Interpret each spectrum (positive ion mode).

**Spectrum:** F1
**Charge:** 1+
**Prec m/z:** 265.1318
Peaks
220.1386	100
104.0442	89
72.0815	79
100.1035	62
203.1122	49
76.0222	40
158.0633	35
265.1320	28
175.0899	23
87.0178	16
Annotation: By mass alone: 72.0815 C4H10N+. Elutes at 513 s. Collision energy 35.

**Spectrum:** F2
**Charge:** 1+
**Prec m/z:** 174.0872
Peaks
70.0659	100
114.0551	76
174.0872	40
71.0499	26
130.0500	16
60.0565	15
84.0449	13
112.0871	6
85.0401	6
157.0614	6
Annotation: Tentatively 2-oxoarginine, N=C(N)NCCCC(=O)C(=O)O (C6H11N3O3, [M+H]+). Likely class: Carboxylic acids and derivatives. Elutes at 518 s. Collision energy 35.
Annotated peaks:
70.0659 C4H8N+ (C2H4N2O3 lost)
71.0499 C4H7O+ (C2H5N3O2 lost)
84.0449 C4H6NO+ (C2H6N2O2 lost)
85.0401 C3H5N2O+ (C3H7NO2 lost)
112.0871 C5H10N3+ (CH2O3 lost)
114.0551 C5H8NO2+ (CH4N2O lost)
130.0500 C5H8NO3+ (CH4N2 lost)
157.0614 C6H9N2O3+ (NH3 lost)
174.0872 precursor
Possible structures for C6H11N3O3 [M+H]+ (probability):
0.68 2-oxoarginine, N=C(N)NCCCC(=O)C(=O)O
0.32 none of these

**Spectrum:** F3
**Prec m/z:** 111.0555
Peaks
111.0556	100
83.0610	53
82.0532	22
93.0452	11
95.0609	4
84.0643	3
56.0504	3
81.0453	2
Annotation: [M+H]+ of C5H6N2O, probably Imidazole-4-acetaldehyde, O=CCc1c[nH]cn1. Likely class: Azoles. Elutes at 519 s. Collision energy 35.
Annotated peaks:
56.0504 C3H6N+ (C2HNO lost)
83.0610 C4H7N2+ (CO lost)
93.0452 C5H5N2+ (H2O lost)
111.0556 precursor
Possible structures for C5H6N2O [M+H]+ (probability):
0.80 Imidazole-4-acetaldehyde, O=CCc1c[nH]cn1
0.20 none of these

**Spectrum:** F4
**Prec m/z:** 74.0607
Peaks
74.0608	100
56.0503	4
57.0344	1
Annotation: Tentative composition C3H8NO+. Elutes at 519 s. Collision energy 35.
Annotated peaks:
56.0503 C3H6N+ (H2O lost)
57.0344 C3H5O+ (NH3 lost)
74.0608 precursor
Possible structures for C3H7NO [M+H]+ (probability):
0.15 2-aminoprop-2-en-1-ol, C=C(N)CO
0.11 N-Methylacetamide, CNC(C)=O
0.09 Propanamide, CCC(N)=O
0.08 3-aminoprop-2-en-1-ol, NC=CCO
0.07 Aminoacetone, CC(=O)CN
0.50 none of these

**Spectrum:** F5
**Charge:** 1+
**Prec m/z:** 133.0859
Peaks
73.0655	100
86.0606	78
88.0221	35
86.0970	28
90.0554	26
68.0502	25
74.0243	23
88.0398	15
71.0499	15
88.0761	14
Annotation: Precursor loses C2H4O2 to 73.0655. By mass alone: 90.0554 C3H8NO2+, 88.0761 C4H10NO+, 88.0398 C3H6NO2+, 86.0606 C4H8NO+, 74.0243 C2H4NO2+, 73.0655 C4H9O+. Elutes at 522 s. Collision energy 35.

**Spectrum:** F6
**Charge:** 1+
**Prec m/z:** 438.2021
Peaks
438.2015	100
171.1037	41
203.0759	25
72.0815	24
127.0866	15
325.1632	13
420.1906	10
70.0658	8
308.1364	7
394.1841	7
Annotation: By mass alone: 127.0866 C6H11N2O+, 72.0815 C4H10N+. Elutes at 537 s. Collision energy 35.

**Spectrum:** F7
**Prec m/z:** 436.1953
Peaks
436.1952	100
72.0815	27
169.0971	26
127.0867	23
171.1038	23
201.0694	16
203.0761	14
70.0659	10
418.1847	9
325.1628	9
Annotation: Tentative composition C17H32N5O4S2+. What was isolated is the M+2 isotope of that ion. Elutes at 538 s. Collision energy 35.

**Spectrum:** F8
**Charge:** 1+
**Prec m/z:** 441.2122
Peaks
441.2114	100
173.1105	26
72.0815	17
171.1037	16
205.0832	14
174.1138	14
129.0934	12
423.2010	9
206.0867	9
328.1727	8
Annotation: No confident match or formula. Elutes at 538 s. Collision energy 35.

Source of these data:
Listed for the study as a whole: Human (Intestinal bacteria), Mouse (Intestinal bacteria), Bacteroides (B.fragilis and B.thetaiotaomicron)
MS platform: Thermo Q-Exactive HF
Preparation in this study: Microbial cells quenched; polyamines Fmoc-derivatized and run on C18 LC-HRMS (positive); polar extracts (MTBE/water) run on ZIC-pHILIC, Q-Exactive HF, 24 h 13C-inulin incubation.
Method: HILIC-HRMS
Material: microbial cells
Treatment: 13C-labelled inulin tracer
Time: 24 h
Run details: sample source: Human feces
Title: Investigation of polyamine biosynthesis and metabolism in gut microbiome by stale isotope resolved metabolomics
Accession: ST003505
